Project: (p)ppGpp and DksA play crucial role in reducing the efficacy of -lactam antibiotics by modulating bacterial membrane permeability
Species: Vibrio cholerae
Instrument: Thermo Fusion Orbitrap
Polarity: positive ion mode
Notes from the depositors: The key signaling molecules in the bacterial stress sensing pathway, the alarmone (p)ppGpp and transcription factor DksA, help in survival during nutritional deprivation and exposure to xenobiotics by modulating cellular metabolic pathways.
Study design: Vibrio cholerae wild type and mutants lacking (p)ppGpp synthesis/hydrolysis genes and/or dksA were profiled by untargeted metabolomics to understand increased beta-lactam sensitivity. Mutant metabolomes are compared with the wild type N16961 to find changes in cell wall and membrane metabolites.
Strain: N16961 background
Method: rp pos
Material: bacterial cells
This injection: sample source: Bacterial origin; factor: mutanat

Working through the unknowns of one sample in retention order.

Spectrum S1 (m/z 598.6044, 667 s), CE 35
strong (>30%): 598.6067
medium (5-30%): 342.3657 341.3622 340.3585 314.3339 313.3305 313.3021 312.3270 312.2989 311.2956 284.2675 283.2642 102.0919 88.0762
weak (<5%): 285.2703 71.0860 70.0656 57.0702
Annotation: Best ion formula, uncertain: C38H78NO3+. What was isolated is the M+2 isotope of that ion.

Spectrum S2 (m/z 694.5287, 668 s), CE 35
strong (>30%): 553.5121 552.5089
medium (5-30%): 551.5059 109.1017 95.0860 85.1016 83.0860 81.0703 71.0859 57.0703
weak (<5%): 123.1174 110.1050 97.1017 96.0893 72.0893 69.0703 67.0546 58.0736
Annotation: Neutral losses: C2H8NO4P to 553.5121. Small ions: 109.1017 C8H13+, 95.0860 C7H11+, 85.1016 C6H13+, 83.0860 C6H11+, 81.0703 C6H9+, 71.0859 C5H11+, 57.0703 C4H9+.

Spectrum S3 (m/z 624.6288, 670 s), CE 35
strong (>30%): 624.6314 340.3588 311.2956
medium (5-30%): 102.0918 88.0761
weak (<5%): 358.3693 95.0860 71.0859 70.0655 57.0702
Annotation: [M+H]+ of C40H81NO3; a weak lead is 2-[2-hydroxyethyl(octadecyl)amino]ethyl octadecanoate, CCCCCCCCCCCCCCCCCCN(CCO)CCOC(=O)CCCCCCCCCCCCCCCCC or something close to it. Class: Fatty Acyls.
Possible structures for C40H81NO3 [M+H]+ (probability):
2-[2-hydroxyethyl(octadecyl)amino]ethyl octadecanoate, CCCCCCCCCCCCCCCCCCN(CCO)CCOC(=O)CCCCCCCCCCCCCCCCC (69%)
not listed (31%)
Assigned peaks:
624.6314: C40H82NO3+ (precursor)
358.3693: C22H48NO2+
340.3588: C22H46NO+
311.2956: C20H39O2+
102.0918: C5H12NO+
88.0761: C4H10NO+
71.0859: C5H11+
70.0655: C4H8N+
57.0702: C4H9+

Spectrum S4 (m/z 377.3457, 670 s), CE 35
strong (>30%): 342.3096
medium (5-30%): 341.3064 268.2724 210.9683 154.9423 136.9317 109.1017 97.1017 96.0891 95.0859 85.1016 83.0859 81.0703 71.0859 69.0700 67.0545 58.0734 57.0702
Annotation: The ion is C21H46NO4+. Class: Glycerolipids. What was isolated is the M+1 isotope of that ion.

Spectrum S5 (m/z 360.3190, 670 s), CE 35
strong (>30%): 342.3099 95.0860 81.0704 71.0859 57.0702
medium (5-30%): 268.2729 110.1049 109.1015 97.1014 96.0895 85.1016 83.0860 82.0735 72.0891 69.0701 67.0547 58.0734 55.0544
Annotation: The ion is C21H43O4+. Class: Glycerolipids. What was isolated is the M+1 isotope of that ion. The spectrum may be mixed.

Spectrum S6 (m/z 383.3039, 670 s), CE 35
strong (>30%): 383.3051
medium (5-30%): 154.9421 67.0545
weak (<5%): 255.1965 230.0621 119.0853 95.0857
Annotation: Best ion formula, uncertain: C21H42NaO4+. What was isolated is the M+2 isotope of that ion.

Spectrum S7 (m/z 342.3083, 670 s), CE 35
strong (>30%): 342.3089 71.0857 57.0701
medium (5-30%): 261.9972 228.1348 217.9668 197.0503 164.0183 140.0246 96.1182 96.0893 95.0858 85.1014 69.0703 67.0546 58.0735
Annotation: The ion is C21H41O3+. What was isolated is the M+1 isotope of that ion.

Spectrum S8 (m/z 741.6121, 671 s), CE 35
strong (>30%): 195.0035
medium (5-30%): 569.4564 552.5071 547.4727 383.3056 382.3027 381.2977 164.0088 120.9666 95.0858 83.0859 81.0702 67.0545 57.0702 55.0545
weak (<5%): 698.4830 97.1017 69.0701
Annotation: Small ions: 95.0858 C7H11+, 83.0859 C6H11+, 81.0702 C6H9+, 67.0545 C5H7+, 57.0702 C4H9+, 55.0545 C4H7+.
